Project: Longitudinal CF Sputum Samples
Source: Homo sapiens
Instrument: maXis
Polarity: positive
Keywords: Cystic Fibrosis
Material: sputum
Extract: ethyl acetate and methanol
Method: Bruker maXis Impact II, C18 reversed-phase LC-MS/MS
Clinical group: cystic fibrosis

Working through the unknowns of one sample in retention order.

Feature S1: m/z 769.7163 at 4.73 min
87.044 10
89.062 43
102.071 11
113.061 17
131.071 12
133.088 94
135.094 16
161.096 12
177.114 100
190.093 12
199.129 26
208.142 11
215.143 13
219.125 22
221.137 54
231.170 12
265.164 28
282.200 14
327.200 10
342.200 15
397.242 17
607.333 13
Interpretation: Fragments with one fitting formula: 113.061 C6H9O2+, 87.044 C4H7O2+.

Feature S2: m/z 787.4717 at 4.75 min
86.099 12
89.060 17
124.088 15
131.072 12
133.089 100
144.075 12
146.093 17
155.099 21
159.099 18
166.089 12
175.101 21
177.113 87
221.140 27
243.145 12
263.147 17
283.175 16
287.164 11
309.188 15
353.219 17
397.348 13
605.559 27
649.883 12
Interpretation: Ion formula probably C39H63N8O9+. The call may need more than this one scan. Estimated probability 0.63.
Peak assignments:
- 243.145 C10H19N4O3+
- 397.348 C28H45O+

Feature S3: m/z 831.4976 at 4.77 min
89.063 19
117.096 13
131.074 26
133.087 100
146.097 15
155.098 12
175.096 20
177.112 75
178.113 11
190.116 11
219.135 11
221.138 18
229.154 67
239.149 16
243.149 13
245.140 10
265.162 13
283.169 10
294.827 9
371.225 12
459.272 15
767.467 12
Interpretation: Fragments with one fitting formula: 146.097 C10H12N+.

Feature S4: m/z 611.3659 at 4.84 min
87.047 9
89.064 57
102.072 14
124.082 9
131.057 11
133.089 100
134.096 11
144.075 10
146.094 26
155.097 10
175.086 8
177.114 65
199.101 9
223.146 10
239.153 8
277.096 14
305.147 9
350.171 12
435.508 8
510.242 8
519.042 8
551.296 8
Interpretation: Fragments with one fitting formula: 144.075 C5H10N3O2+, 134.096 C9H12N+.

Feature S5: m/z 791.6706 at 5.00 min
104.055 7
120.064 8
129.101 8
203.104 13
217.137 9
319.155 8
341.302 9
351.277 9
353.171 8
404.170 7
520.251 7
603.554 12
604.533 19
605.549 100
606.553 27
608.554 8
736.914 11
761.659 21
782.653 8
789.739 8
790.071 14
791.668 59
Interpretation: Precursor loses CH2O to 761.659. Fragments with one fitting formula: 120.064 C4H10NO3+.

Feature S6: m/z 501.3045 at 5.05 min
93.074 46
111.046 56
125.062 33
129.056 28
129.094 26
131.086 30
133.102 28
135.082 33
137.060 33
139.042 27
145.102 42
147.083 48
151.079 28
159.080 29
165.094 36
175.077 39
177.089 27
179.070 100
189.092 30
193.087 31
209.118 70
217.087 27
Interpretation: Tentatively Mupirocin, CC(=CC(=O)OCCCCCCCCC(=O)O)CC1OCC(CC2OC2C(C)C(C)O)C(O)C1O (C26H44O9, [M+H]+).

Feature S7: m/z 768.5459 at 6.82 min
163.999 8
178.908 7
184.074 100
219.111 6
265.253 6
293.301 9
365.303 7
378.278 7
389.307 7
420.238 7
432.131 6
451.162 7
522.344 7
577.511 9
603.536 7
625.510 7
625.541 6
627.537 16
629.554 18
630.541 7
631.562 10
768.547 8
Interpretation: Ion formula probably C43H79NO8P+.
Peak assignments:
- 265.253 C18H33O+
- 365.303 C23H41O3+
- 603.536 C39H71O4+ (C4H8NO4P lost)
- 627.537 C41H71O4+ (C2H8NO4P lost)
- 629.554 C41H73O4+ (C2H6NO4P lost)
- 631.562 C41H75O4+ (C2H4NO4P lost)
- 768.547 precursor

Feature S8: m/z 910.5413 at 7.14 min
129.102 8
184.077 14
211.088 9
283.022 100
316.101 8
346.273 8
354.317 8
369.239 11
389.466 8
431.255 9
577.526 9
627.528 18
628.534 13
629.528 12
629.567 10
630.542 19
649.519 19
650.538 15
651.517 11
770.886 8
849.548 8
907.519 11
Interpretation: Tentatively the lipid PI 38:4 (C47H83O13P, [M+Na]+). The selected precursor is its M+1 isotope peak. Estimated probability 0.59.
